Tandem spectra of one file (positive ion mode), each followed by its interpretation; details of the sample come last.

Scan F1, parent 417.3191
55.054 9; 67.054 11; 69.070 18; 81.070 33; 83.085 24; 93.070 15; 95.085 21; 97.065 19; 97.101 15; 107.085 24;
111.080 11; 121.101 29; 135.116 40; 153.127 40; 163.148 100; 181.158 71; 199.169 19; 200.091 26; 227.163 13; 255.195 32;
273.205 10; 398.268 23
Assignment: Tentative composition C23H45O6+. A better scan would help confirm this. tR 7.7 min.
Assigned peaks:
- 273.205 C15H29O4+ (loss of C8H16O2)
- 255.195 C15H27O3+ (loss of C8H18O3)
- 227.163 C13H23O3+ (loss of C10H22O3)
- 199.169 C12H23O2+
- 181.158 C12H21O+
- 163.148 C12H19+
- 153.127 C10H17O+
- 135.116 C10H15+
- 111.080 C7H11O+
- 107.085 C8H11+
- 97.101 C7H13+
- 97.065 C6H9O+
- 95.085 C7H11+
- 93.070 C7H9+
- 83.085 C6H11+
- 81.070 C6H9+
- 69.070 C5H9+
- 67.054 C5H7+
- 55.054 C4H7+
Ranked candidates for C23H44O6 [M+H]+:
- bis(6-hydroxyhexyl) undecanedioate, O=C(CCCCCCCCCC(=O)OCCCCCCO)OCCCCCCO (15%)
- bis(2-butoxyethyl) undecanedioate, CCCCOCCOC(=O)CCCCCCCCCC(=O)OCCOCCCC (8%)
- CCCCCCC(O)CC=CCCCCCCCC(=O)OCC(CO)(CO)CO (5%)
- none of these (72%)

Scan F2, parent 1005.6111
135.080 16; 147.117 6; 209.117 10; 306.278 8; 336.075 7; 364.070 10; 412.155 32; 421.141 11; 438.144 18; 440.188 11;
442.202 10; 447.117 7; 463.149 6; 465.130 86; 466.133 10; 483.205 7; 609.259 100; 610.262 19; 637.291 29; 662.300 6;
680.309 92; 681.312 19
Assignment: Small ions: 147.117 C11H15+, 135.080 C9H11O+. tR 7.7 min.

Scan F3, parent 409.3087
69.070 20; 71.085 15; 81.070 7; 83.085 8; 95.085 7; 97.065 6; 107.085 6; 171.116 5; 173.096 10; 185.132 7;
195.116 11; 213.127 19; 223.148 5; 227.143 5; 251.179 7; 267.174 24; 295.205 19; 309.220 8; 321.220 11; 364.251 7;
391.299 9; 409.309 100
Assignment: Tentative composition C28H41O2+. A better scan would help confirm this. tR 7.7 min.
Assigned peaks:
- 409.309 C28H41O2+ precursor
- 391.299 C28H39O+ (loss of H2O)
- 321.220 C23H29O+ (loss of C5H12O)
- 309.220 C22H29O+ (loss of C6H12O)
- 295.205 C21H27O+ (loss of C7H14O)
- 267.174 C19H23O+ (loss of C9H18O)
- 251.179 C19H23+ (loss of C9H18O2)
- 227.143 C16H19O+ (loss of C12H22O)
- 223.148 C17H19+ (loss of C11H22O2)
- 213.127 C15H17O+ (loss of C13H24O)
- 195.116 C15H15+
- 185.132 C14H17+
- 173.096 C12H13O+
- 171.116 C13H15+
- 107.085 C8H11+
- 97.065 C6H9O+
- 95.085 C7H11+
- 83.085 C6H11+
- 81.070 C6H9+
- 71.085 C5H11+
- 69.070 C5H9+

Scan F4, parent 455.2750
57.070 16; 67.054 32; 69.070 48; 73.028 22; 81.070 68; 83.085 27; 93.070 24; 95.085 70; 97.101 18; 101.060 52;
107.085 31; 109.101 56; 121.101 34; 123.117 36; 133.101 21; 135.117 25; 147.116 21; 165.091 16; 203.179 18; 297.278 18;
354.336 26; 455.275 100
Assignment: Tentative composition C26H40NaO5+. This ion alone may not settle the call. tR 7.7 min.
Assigned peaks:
- 455.275 C26H40NaO5+ precursor
- 297.278 C19H37O2+ (loss of C7H3NaO3)
- 203.179 C15H23+
- 165.091 C10H13O2+
- 147.116 C11H15+
- 135.117 C10H15+
- 133.101 C10H13+
- 123.117 C9H15+
- 109.101 C8H13+
- 107.085 C8H11+
- 101.060 C5H9O2+
- 97.101 C7H13+
- 95.085 C7H11+
- 93.070 C7H9+
- 83.085 C6H11+
- 81.070 C6H9+
- 73.028 C3H5O2+
- 69.070 C5H9+
- 67.054 C5H7+
- 57.070 C4H9+

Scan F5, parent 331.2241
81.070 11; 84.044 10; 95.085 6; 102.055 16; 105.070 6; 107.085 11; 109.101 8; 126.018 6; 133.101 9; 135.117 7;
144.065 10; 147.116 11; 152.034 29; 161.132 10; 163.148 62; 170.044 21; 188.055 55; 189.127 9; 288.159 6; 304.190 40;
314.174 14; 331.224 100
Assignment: Small ions: 163.148 C12H19+, 161.132 C12H17+, 147.116 C11H15+, 144.065 C6H10NO3+, 135.117 C10H15+, 133.101 C10H13+, 126.018 C5H4NO3+, 109.101 C8H13+, 107.085 C8H11+, 105.070 C8H9+, 102.055 C4H8NO2+, 95.085 C7H11+, 84.044 C4H6NO+, 81.070 C6H9+. tR 7.7 min.

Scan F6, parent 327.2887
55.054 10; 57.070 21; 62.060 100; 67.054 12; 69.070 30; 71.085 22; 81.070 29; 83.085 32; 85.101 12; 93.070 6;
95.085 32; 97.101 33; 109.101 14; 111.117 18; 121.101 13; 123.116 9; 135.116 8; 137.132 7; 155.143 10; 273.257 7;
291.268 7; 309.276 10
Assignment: Composition C20H39O3+; not identified further. tR 8.0 min.
Assigned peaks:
- 291.268 C20H35O+ (loss of 2 H2O)
- 273.257 C20H33+ (loss of 3 H2O)
- 155.143 C10H19O+ (loss of C10H20O2)
- 137.132 C10H17+ (loss of C10H22O3)
- 135.116 C10H15+ (loss of C10H24O3)
- 123.116 C9H15+
- 111.117 C8H15+
- 109.101 C8H13+
- 97.101 C7H13+
- 95.085 C7H11+
- 93.070 C7H9+
- 85.101 C6H13+
- 83.085 C6H11+
- 81.070 C6H9+
- 71.085 C5H11+
- 69.070 C5H9+
- 67.054 C5H7+
- 57.070 C4H9+
- 55.054 C4H7+

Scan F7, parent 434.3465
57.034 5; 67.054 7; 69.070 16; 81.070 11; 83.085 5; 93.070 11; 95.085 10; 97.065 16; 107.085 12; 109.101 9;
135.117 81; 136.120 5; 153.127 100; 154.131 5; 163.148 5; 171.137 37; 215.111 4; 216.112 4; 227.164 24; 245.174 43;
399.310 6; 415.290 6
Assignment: Tentative composition C23H48NO6+. tR 7.9 min.
Assigned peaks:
- 399.310 C23H43O5+ (loss of H2O + NH3)
- 245.174 C13H25O4+ (loss of C10H23NO2)
- 227.164 C13H23O3+
- 171.137 C10H19O2+
- 163.148 C12H19+
- 153.127 C10H17O+
- 135.117 C10H15+
- 109.101 C8H13+
- 107.085 C8H11+
- 97.065 C6H9O+
- 95.085 C7H11+
- 93.070 C7H9+
- 83.085 C6H11+
- 81.070 C6H9+
- 69.070 C5H9+
- 67.054 C5H7+
- 57.034 C3H5O+

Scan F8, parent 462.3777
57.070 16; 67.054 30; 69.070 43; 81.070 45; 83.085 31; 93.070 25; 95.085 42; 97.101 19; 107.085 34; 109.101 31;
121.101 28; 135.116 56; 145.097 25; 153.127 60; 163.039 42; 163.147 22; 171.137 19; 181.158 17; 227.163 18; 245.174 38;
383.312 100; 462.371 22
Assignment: Small ions: 171.137 C10H19O2+, 163.147 C12H19+, 153.127 C10H17O+, 145.097 C6H13N2O2+, 135.116 C10H15+, 109.101 C8H13+, 107.085 C8H11+, 97.101 C7H13+, 95.085 C7H11+, 93.070 C7H9+, 83.085 C6H11+, 81.070 C6H9+, 69.070 C5H9+, 67.054 C5H7+, 57.070 C4H9+. tR 7.7 min.

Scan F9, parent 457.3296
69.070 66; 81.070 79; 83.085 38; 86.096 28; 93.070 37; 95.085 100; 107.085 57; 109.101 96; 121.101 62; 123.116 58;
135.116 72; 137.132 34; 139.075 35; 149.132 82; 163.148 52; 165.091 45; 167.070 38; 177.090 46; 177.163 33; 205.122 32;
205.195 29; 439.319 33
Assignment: Precursor loses H2O to 439.319. Small ions: 165.091 C10H13O2+, 163.148 C12H19+, 149.132 C11H17+, 139.075 C8H11O2+, 137.132 C10H17+, 135.116 C10H15+, 123.116 C9H15+, 109.101 C8H13+, 107.085 C8H11+, 95.085 C7H11+, 93.070 C7H9+, 86.096 C5H12N+, 83.085 C6H11+, 81.070 C6H9+, 69.070 C5H9+. tR 7.7 min.

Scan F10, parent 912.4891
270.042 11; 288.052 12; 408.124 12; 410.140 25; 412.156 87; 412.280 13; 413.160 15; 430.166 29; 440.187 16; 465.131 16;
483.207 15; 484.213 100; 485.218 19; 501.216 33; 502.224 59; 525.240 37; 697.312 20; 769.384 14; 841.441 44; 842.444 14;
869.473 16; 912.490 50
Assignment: Not annotated. tR 8.0 min.

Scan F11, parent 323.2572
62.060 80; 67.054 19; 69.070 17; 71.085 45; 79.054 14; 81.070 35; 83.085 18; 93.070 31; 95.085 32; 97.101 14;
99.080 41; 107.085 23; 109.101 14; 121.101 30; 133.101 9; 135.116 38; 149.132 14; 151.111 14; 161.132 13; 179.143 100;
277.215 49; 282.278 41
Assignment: C20H35O3+; most likely C20H34O3 as [M+H]+. No structure assigned. tR 8.0 min.
Assigned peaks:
- 277.215 C18H29O2+ (loss of C2H6O)
- 179.143 C12H19O+ (loss of C8H16O2)
- 161.132 C12H17+ (loss of C8H18O3)
- 151.111 C10H15O+ (loss of C10H20O2)
- 149.132 C11H17+ (loss of C9H18O3)
- 135.116 C10H15+ (loss of C10H20O3)
- 133.101 C10H13+ (loss of C10H22O3)
- 109.101 C8H13+
- 107.085 C8H11+
- 99.080 C6H11O+
- 97.101 C7H13+
- 95.085 C7H11+
- 93.070 C7H9+
- 83.085 C6H11+
- 81.070 C6H9+
- 79.054 C6H7+
- 71.085 C5H11+
- 69.070 C5H9+
- 67.054 C5H7+

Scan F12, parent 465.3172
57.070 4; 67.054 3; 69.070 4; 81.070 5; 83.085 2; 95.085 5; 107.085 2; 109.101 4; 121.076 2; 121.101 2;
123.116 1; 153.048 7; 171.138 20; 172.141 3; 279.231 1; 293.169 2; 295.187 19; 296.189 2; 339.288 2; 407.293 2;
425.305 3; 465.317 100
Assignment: Small ions: 171.138 C10H19O2+, 123.116 C9H15+, 121.076 C7H9N2+, 109.101 C8H13+, 107.085 C8H11+, 95.085 C7H11+, 83.085 C6H11+, 81.070 C6H9+, 69.070 C5H9+, 67.054 C5H7+, 57.070 C4H9+. tR 8.0 min.

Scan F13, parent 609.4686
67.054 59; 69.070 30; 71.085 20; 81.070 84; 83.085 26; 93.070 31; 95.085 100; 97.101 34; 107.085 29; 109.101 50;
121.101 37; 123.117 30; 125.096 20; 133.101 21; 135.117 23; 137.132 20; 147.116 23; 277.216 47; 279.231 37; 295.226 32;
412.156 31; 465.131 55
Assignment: Small ions: 147.116 C11H15+, 137.132 C10H17+, 135.117 C10H15+, 133.101 C10H13+, 125.096 C8H13O+, 123.117 C9H15+, 109.101 C8H13+, 107.085 C8H11+, 97.101 C7H13+, 95.085 C7H11+, 93.070 C7H9+, 83.085 C6H11+, 81.070 C6H9+, 71.085 C5H11+, 69.070 C5H9+, 67.054 C5H7+. Candidate ion formulas, none certain: C34H66NaO7+ (score 0.09, explains 89%). tR 7.9 min.

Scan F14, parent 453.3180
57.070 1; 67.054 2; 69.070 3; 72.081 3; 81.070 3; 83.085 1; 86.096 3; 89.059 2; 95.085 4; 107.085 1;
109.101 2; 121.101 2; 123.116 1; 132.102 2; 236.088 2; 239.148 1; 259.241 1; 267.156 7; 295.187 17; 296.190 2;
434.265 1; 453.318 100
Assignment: Small ions: 132.102 C6H14NO2+, 123.116 C9H15+, 109.101 C8H13+, 107.085 C8H11+, 95.085 C7H11+, 89.059 C4H9O2+, 86.096 C5H12N+, 83.085 C6H11+, 81.070 C6H9+, 72.081 C4H10N+, 69.070 C5H9+, 67.054 C5H7+, 57.070 C4H9+. tR 8.0 min.

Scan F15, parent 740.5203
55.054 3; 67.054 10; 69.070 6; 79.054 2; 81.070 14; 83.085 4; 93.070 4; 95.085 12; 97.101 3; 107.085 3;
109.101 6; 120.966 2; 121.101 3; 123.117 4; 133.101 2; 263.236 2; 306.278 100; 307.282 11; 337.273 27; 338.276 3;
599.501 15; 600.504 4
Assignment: C41H75NO8P+; most likely C41H74NO8P as [M+H]+. No structure assigned. tR 7.9 min.
Assigned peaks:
- 599.501 C39H67O4+ (loss of C2H8NO4P)
- 337.273 C21H37O3+
- 306.278 C20H36NO+
- 109.101 C8H13+
- 95.085 C7H11+
- 83.085 C6H11+
- 81.070 C6H9+
- 69.070 C5H9+
- 67.054 C5H7+
Ranked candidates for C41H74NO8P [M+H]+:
- LNAPE 18:2/N-18:2, CCCCCC=CCC=CCCCCCCCC(=O)NCCOP(=O)(O)OCC(O)COC(=O)CCCCCCCC=CCC=CCCCCC (30%)
- none of these (70%)

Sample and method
Organism: Alternaria
Mass spectrometer: Q Exactive
Time: 3 weeks
Method: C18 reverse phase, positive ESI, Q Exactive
Material: fungal culture extract
Extract: ethyl acetate
Study: Chemical and Genetic Fungal Diversity
Keywords: LCMS, ALTERNARIA
Repository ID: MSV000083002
